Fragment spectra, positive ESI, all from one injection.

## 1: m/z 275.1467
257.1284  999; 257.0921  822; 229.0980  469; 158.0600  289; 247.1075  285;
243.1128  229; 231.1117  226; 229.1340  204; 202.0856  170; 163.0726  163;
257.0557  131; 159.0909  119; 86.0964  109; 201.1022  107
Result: Low-mass fragments fit 86.0964 C5H12N+. No formula scored well. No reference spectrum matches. Retention time: 199 s.

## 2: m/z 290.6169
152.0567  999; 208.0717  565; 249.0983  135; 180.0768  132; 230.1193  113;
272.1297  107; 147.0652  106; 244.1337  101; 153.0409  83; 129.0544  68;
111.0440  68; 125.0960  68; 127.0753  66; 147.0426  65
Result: No formula scored well. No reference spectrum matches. Retention time: 359 s.

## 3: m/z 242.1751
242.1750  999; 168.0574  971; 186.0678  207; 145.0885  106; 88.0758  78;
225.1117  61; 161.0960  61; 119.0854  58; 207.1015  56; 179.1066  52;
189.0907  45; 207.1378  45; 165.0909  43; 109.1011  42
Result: Ion formula probably C13H24NO3+. The call may need more than this one scan. Retention time: 338 s.

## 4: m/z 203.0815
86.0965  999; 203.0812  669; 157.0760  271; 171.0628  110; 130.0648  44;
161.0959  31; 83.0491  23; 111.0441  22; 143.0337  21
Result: The ion is C11H11N2O2+. This ion alone may not settle the call. Much of the strong signal is not assigned to this ion. Retention time: 68 s.

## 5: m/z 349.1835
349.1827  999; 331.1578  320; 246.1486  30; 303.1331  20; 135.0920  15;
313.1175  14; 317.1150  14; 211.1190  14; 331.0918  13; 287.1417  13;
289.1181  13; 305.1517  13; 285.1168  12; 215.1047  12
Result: The ion is C14H30NaO8+. This ion alone may not settle the call. Retention time: 200 s.

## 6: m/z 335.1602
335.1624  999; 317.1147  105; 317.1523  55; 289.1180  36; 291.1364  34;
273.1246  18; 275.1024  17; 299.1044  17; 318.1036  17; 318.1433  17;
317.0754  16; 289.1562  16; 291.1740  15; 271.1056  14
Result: Precursor loses C2H6O to 289.1180. No formula scored well. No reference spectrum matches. Retention time: 137 s.

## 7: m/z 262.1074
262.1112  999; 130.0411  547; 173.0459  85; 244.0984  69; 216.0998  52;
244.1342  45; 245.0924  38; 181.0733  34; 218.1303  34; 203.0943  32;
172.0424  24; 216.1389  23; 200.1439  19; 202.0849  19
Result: Formula candidates: C14H16NO4+, score 0.90. The first would be C14H15NO4 as [M+H]+. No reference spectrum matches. Retention time: 90 s.

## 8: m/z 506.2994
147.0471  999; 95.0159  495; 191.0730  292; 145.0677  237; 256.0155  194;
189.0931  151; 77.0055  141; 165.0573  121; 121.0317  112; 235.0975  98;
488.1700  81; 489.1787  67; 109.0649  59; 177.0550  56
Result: Low-mass fragments fit 109.0649 C7H9O+. No formula scored well. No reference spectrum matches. Retention time: 274 s.

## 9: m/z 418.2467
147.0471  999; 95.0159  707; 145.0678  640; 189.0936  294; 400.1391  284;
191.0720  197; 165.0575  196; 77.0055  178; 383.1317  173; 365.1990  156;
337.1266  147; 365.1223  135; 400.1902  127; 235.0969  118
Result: No formula scored well. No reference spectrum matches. Retention time: 251 s.

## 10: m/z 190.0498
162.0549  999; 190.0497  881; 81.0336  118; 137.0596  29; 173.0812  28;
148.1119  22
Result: [M+H]+ of C10H7NO3, probably Kynurenic acid, O=C(O)c1cc(=O)c2ccccc2[nH]1. Retention time: 177 s.
Fragment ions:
m/z 190.0497 precursor
m/z 162.0549 C9H8NO2+
m/z 81.0336 C5H5O+
Candidates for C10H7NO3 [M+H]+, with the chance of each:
Kynurenic acid, O=C(O)c1cc(=O)c2ccccc2[nH]1 (0.76)
none of these (0.24)

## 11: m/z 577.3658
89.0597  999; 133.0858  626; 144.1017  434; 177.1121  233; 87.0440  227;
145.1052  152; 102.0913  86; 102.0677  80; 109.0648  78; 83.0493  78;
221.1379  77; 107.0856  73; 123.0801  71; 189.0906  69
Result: Low-mass fragments fit 144.1017 C7H14NO2+, 133.0858 C6H13O3+, 123.0801 C8H11O+, 109.0648 C7H9O+, 107.0856 C8H11+, 102.0913 C5H12NO+, 89.0597 C4H9O2+, 87.0440 C4H7O2+, 83.0493 C5H7O+. Possible markers: 133.0858 (polyethylene glycol unit), 89.0597 (polyethylene glycol unit). No formula scored well. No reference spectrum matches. Retention time: 348 s.

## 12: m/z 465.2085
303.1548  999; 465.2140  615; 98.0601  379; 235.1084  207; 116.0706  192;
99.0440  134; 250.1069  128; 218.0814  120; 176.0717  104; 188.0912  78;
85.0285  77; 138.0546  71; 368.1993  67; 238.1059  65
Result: Precursor loses C6H10O5 to 303.1548. Low-mass fragments fit 138.0546 C7H8NO2+, 116.0706 C5H10NO2+, 99.0440 C5H7O2+, 98.0601 C5H8NO+, 85.0285 C4H5O2+. No formula scored well. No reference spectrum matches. Retention time: 54 s.

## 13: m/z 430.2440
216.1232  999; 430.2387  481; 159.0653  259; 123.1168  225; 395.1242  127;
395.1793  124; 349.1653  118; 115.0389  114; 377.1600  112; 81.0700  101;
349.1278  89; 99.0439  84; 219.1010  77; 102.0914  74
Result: Ion formula probably C21H36NO8+. Retention time: 309 s.
Fragment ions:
m/z 430.2387 precursor
m/z 349.1653 C19H25O6+
m/z 219.1010 C13H15O3+
m/z 216.1232 C10H18NO4+
m/z 159.0653 C7H11O4+
m/z 123.1168 C9H15+
m/z 115.0389 C5H7O3+
m/z 102.0914 C5H12NO+
m/z 99.0439 C5H7O2+
m/z 81.0700 C6H9+

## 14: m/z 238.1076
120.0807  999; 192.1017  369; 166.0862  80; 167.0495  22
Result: [M+H]+ of C12H15NO4; best candidate, uncertain: N-lactoyl-phenylalanine, CC(O)C(=O)NC(Cc1ccccc1)C(=O)O. Likely class: Carboxylic acids and derivatives. Retention time: 282 s.
Fragment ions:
m/z 192.1017 C11H14NO2+
m/z 166.0862 C9H12NO2+
m/z 120.0807 C8H10N+
Candidates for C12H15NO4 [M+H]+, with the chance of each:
N-lactoyl-phenylalanine, CC(O)C(=O)NC(Cc1ccccc1)C(=O)O (0.59)
3-hydroxypropionyl phenylalanine, O=C(CCO)NC(Cc1ccccc1)C(=O)O (0.07)
none of these (0.34)

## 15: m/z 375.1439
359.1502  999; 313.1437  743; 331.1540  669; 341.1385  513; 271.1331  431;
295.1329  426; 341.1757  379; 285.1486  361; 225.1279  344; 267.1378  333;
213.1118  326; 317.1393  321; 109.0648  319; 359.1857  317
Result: Ion formula probably C20H23O7+. Retention time: 357 s.
Fragment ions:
m/z 331.1540 C19H23O5+
m/z 313.1437 C19H21O4+
m/z 295.1329 C19H19O3+
m/z 285.1486 C18H21O3+
m/z 271.1331 C17H19O3+
m/z 267.1378 C18H19O2+
m/z 225.1279 C16H17O+
m/z 213.1118 C11H17O4+
m/z 109.0648 C7H9O+

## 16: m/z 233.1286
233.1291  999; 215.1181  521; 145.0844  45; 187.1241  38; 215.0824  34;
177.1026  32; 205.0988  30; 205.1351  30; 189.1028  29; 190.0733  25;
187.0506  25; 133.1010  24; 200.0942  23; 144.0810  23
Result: Ion C13H17N2O2+, likely [M+H]+ of C13H16N2O2; structure open. Retention time: 250 s.
Fragment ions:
m/z 233.1291 precursor
m/z 215.1181 C13H15N2O+
m/z 189.1028 C11H13N2O+
m/z 177.1026 C10H13N2O+
m/z 144.0810 C10H10N+
m/z 133.1010 C10H13+

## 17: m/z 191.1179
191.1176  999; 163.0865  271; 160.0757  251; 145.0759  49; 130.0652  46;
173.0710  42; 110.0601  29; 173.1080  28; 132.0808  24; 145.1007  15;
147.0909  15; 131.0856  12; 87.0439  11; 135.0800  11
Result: Tentatively alline, CN1CCC2(O)c3ccccc3NC12 or a related isomer (C11H14N2O, [M+H]+). Retention time: 124 s.
Fragment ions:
m/z 191.1176 precursor
m/z 173.1080 C11H13N2+
m/z 163.0865 C9H11N2O+
m/z 160.0757 C10H10NO+
m/z 147.0909 C9H11N2+
m/z 145.0759 C9H9N2+
m/z 135.0800 C9H11O+
m/z 132.0808 C9H10N+
m/z 131.0856 C10H11+
m/z 130.0652 C9H8N+
m/z 110.0601 C6H8NO+
Candidates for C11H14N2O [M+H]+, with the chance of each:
alline, CN1CCC2(O)c3ccccc3NC12 (0.13)
none of these (0.87)

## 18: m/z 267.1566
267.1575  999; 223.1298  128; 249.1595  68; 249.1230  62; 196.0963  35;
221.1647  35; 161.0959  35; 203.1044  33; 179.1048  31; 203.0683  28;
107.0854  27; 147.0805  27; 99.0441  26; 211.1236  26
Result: Low-mass fragments fit 99.0441 C5H7O2+. No formula scored well. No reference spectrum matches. Retention time: 209 s.

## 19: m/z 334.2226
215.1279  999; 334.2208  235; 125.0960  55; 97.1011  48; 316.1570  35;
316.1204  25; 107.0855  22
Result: Formula candidates: C16H32NO6+, score 0.86. Assuming C16H32NO6+: assigned ions: 215.1279 C11H19O4+, 125.0960 C8H13O+, 97.1011 C7H13+. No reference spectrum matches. Retention time: 262 s.

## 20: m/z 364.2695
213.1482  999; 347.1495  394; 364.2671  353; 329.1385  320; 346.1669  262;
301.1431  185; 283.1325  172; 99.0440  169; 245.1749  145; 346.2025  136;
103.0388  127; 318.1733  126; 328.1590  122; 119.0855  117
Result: Low-mass fragments fit 119.0855 C9H11+, 103.0388 C4H7O3+, 99.0440 C5H7O2+. No formula scored well. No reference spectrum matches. Retention time: 342 s.

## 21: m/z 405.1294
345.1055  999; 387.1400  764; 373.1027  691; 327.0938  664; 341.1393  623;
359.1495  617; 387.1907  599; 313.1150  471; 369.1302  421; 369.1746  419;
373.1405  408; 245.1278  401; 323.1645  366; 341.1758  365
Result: Precursor loses CH4O to 373.1027. No formula scored well. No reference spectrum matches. Retention time: 324 s.

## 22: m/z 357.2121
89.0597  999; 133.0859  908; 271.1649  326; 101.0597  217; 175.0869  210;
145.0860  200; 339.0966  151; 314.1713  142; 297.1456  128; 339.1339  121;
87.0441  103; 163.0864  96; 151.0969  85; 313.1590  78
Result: Ion formula probably C15H33O9+. Retention time: 184 s.
Fragment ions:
m/z 151.0969 C6H15O4+
m/z 145.0860 C7H13O3+
m/z 133.0859 C6H13O3+
m/z 101.0597 C5H9O2+
m/z 89.0597 C4H9O2+
m/z 87.0441 C4H7O2+

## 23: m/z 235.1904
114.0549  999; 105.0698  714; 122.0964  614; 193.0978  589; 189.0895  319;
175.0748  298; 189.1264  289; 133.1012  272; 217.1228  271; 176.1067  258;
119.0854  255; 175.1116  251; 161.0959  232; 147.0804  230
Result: Low-mass fragments fit 122.0964 C8H12N+. No formula scored well. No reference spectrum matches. Retention time: 287 s.

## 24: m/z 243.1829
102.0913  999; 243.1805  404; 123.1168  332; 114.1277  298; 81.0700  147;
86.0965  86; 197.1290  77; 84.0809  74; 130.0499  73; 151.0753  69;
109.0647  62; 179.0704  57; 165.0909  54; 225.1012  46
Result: Low-mass fragments fit 123.1168 C9H15+, 114.1277 C7H16N+, 102.0913 C5H12NO+, 86.0965 C5H12N+, 84.0809 C5H10N+, 81.0700 C6H9+. No formula scored well. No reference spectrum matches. Retention time: 197 s.

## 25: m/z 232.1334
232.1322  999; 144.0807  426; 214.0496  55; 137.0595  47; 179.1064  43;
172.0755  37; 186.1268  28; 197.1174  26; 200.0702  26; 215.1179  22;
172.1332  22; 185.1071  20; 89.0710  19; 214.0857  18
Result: Ion C14H18NO2+, likely [M+H]+ of C14H17NO2; structure open. Likely class: Indoles and derivatives. Retention time: 250 s.
Fragment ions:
m/z 232.1322 precursor
m/z 186.1268 C13H16N+
m/z 179.1064 C11H15O2+
m/z 172.0755 C11H10NO+
m/z 144.0807 C10H10N+
m/z 137.0595 C8H9O2+

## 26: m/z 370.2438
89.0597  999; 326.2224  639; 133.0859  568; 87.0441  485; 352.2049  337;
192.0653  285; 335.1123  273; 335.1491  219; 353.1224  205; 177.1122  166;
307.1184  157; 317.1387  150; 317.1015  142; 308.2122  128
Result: The ion is C16H36NO8+. This ion alone may not settle the call. Retention time: 260 s.

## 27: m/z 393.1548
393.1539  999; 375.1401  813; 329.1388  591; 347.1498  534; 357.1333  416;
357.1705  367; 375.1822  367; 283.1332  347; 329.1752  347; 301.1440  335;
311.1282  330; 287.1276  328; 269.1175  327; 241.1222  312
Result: Ion C20H25O8+, likely [M+H]+ of C20H24O8; structure open. Retention time: 319 s.
Fragment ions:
m/z 393.1539 precursor
m/z 357.1333 C20H21O6+
m/z 329.1388 C19H21O5+
m/z 311.1282 C19H19O4+
m/z 301.1440 C18H21O4+
m/z 287.1276 C17H19O4+
m/z 283.1332 C18H19O3+
m/z 269.1175 C17H17O3+
m/z 241.1222 C16H17O2+

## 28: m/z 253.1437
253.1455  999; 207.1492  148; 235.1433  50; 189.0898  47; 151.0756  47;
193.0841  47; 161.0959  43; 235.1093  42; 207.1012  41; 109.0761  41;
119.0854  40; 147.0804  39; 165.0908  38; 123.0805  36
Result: Precursor loses C2H6O to 207.1012. Low-mass fragments fit 165.0908 C10H13O2+, 151.0756 C9H11O2+, 123.0805 C8H11O+, 119.0854 C9H11+, 109.0761 C6H9N2+. No formula scored well. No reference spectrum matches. Retention time: 226 s.

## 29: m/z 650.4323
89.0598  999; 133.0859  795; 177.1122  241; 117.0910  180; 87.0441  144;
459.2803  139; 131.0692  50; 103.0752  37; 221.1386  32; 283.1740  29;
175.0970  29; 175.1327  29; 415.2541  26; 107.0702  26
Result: Ion C29H64NO14+, likely [M+NH4]+ of C29H60O14; structure open. Likely class: Organooxygen compounds. Retention time: 341 s.
Fragment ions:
m/z 459.2803 C20H43O11+
m/z 177.1122 C8H17O4+
m/z 133.0859 C6H13O3+
m/z 131.0692 C6H11O3+
m/z 117.0910 C6H13O2+
m/z 89.0598 C4H9O2+
m/z 87.0441 C4H7O2+

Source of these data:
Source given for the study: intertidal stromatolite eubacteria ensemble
MS platform: Q Exactive
Setting: stromatolite barrage pool
Method: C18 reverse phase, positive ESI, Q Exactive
Material: pool water (dissolved organic matter)
Site: S2
Study: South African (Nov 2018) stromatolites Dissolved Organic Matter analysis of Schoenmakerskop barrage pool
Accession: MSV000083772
